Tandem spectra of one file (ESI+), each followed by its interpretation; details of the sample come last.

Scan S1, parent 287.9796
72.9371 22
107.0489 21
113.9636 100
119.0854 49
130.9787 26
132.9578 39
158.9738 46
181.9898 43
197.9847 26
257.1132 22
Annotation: Reads as inorganic or metal-containing ion. (p = 0.80). RT = 1.8 min

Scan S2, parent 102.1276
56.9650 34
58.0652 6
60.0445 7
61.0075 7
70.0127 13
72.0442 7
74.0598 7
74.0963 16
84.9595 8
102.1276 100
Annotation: Mass differences fit C2H4 to 74.0963. Ion formula C6H16N+; adduct and structure open. RT = 1.8 min

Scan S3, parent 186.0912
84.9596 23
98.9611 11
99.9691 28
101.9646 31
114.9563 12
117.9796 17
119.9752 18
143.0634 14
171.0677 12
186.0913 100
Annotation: Best ion formula, uncertain: C12H12NO+. This scan alone may not settle the call. RT = 1.8 min

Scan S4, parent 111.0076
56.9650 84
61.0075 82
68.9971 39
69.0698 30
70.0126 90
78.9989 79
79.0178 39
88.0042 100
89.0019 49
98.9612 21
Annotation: Mass differences fit C2H2O to 68.9971. Ion formula C5H3O3+; adduct and structure open. Possibly formed in the source. Some main peaks are unassigned, so the spectrum may be mixed. RT = 1.8 min

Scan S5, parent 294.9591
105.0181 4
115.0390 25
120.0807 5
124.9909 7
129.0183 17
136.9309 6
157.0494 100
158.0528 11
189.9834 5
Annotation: Candidate ion formulas, none certain: C10H9Cl2O4S+ (score 0.09, explains 65%). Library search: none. RT = 1.8 min

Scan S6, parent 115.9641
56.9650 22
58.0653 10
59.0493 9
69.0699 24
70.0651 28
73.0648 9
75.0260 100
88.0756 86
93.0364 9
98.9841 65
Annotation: No formula scored well. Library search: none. RT = 1.9 min

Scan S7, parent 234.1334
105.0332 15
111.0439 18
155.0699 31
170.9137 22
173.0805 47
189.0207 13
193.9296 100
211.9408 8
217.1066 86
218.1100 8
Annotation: Mass differences fit NH3 to 217.1066. Ion formula C10H20NO5+; adduct and structure open. Likely class: Carboxylic acids and derivatives. (p = 1.00). RT = 1.9 min

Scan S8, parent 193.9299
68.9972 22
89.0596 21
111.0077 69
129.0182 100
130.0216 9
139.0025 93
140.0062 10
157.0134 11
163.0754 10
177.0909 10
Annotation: No formula scored well. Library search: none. RT = 1.9 min

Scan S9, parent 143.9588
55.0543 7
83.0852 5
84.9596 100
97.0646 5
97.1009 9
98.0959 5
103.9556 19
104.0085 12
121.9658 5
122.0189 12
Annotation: No formula scored well. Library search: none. RT = 1.9 min

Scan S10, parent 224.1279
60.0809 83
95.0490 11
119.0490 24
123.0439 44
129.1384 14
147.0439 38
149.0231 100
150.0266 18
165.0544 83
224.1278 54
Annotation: Mass differences fit C3H9N to 165.0544. Best ion formula, uncertain: C12H18NO3+. (p = 0.81). RT = 1.9 min

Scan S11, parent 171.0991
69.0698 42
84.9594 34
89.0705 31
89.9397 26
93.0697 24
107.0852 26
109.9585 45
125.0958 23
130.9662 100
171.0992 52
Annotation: Ion formula C7H16NaO3+; adduct and structure open. Another ion of the same compound would help confirm this. Some main peaks are unassigned, so the spectrum may be mixed. RT = 1.9 min

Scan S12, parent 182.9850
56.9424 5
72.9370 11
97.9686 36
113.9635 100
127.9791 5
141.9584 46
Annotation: Reads as inorganic or metal-containing ion. (p = 0.80). RT = 1.9 min

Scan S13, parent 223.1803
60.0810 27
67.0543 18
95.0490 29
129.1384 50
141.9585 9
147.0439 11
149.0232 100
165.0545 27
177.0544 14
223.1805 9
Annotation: Ion formula C13H23N2O+; adduct and structure open. This scan alone may not settle the call. Some main peaks are unassigned, so the spectrum may be mixed. RT = 1.9 min

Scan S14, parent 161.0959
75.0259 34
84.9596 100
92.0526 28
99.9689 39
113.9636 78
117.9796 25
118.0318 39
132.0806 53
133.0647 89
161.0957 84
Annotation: Mass differences fit C2H4 to 133.0647. Ion formula C11H13O+; adduct and structure open. This scan alone may not settle the call. RT = 1.9 min

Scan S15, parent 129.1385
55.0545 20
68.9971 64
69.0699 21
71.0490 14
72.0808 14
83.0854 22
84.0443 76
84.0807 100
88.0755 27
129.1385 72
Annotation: Mass differences fit C2H7N to 84.0807. Ion C7H17N2+, likely [M+H]+ of C7H16N2; structure open. RT = 1.9 min

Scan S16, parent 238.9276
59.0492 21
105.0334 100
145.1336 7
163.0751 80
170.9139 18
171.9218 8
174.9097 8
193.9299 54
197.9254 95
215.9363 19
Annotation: No formula scored well. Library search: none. RT = 1.9 min

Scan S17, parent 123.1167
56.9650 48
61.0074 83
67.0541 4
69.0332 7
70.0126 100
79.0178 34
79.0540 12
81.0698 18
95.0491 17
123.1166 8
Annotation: Mass differences fit C3H6 to 81.0698. Ion formula C9H15+; adduct and structure open. Possibly formed in the source. Some main peaks are unassigned, so the spectrum may be mixed. RT = 1.9 min

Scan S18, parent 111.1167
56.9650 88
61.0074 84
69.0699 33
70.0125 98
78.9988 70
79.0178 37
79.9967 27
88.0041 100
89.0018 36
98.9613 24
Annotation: Mass differences fit C3H6 to 69.0699. Best ion formula, uncertain: C8H15+. This scan alone may not settle the call. Some main peaks are unassigned, so the spectrum may be mixed. RT = 1.9 min

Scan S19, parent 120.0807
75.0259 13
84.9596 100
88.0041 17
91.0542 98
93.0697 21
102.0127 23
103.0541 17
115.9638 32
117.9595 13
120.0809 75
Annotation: Mass differences fit NH3 to 103.0541, HCN to 93.0697. Ion formula C8H10N+; adduct and structure open. RT = 2.0 min

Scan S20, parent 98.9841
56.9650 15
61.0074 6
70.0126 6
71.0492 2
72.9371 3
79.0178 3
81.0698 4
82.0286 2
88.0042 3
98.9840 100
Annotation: No formula scored well. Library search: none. RT = 2.0 min

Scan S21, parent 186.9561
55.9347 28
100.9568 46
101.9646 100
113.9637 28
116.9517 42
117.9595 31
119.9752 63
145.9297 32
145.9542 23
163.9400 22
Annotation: Reads as inorganic or metal-containing ion. (p = 0.80). RT = 2.0 min

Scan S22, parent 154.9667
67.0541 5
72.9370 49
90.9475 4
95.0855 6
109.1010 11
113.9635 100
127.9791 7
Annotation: Reads as inorganic or metal-containing ion. (p = 0.80). RT = 2.0 min

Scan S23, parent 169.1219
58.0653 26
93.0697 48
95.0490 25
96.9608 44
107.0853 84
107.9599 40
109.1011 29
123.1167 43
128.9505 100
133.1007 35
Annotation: Mass differences fit 2 H2O to 133.1007, CH2O2 to 123.1167, C2H4O2 to 109.1011. Ion C10H17O2+, likely [M+H]+ of C10H16O2; structure open. (p = 0.92). RT = 2.0 min

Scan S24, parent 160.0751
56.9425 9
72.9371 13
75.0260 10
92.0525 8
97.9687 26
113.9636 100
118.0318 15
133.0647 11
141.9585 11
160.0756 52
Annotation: Mass differences fit HCN to 133.0647. Best ion formula, uncertain: C10H10NO+. This spectrum alone may not be enough to confirm it. Some main peaks are unassigned, so the spectrum may be mixed. RT = 2.0 min

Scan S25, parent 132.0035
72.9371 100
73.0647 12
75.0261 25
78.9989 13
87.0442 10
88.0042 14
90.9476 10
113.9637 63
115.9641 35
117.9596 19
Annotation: No formula scored well. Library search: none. RT = 2.0 min

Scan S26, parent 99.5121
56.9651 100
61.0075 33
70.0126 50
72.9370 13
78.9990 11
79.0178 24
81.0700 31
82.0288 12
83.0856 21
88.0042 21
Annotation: No formula scored well. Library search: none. RT = 2.0 min

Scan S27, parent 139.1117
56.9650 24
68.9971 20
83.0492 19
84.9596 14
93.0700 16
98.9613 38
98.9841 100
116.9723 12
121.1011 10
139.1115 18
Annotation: Mass differences fit H2O to 121.1011, C2H6O to 93.0700, C4H8 to 83.0492. Ion C9H15O+, likely [M+H]+ of C9H14O; structure open. Some main peaks are unassigned, so the spectrum may be mixed. RT = 2.0 min

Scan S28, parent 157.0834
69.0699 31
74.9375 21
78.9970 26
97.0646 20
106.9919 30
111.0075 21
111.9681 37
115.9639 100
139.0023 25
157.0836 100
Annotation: Best ion formula, uncertain: C6H14NaO3+. This scan alone may not settle the call. Some main peaks are unassigned, so the spectrum may be mixed. RT = 2.0 min

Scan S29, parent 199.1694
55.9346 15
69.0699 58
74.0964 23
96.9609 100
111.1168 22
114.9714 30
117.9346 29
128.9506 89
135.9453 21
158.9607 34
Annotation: Best ion formula, uncertain: C12H23O2+. Some main peaks are unassigned, so the spectrum may be mixed. RT = 2.0 min

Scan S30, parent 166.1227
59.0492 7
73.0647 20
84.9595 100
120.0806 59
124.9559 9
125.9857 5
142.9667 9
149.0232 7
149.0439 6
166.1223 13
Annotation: Mass differences fit C2H6O to 120.0806. Best ion formula, uncertain: C10H16NO+. Some main peaks are unassigned, so the spectrum may be mixed. RT = 2.0 min

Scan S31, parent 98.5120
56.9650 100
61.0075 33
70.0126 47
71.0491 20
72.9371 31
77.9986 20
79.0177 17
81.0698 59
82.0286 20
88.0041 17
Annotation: No formula scored well. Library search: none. RT = 2.0 min

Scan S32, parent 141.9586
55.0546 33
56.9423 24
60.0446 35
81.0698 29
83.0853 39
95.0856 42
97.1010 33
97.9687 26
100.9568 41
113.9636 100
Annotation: Likely iron adduct ion: FeC3H4NO2+. (p = 0.97). RT = 2.0 min

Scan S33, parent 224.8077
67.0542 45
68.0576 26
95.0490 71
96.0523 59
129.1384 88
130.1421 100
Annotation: No formula scored well. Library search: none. RT = 2.0 min

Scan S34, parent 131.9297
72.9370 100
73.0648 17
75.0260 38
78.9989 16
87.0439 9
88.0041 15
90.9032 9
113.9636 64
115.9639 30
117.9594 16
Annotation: Reads as inorganic or metal-containing ion. (p = 0.80). RT = 2.0 min

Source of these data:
Listed for the study as a whole: Aspergillaceae sp., Meruliaceae sp.
Instrument: Q Exactive Plus
Preparation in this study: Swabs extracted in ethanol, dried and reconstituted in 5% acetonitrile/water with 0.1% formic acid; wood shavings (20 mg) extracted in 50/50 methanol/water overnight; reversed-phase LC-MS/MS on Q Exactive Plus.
Extract: ethanol swab extract
Method: reverse phase LC-MS/MS, Q Exactive Plus
Material: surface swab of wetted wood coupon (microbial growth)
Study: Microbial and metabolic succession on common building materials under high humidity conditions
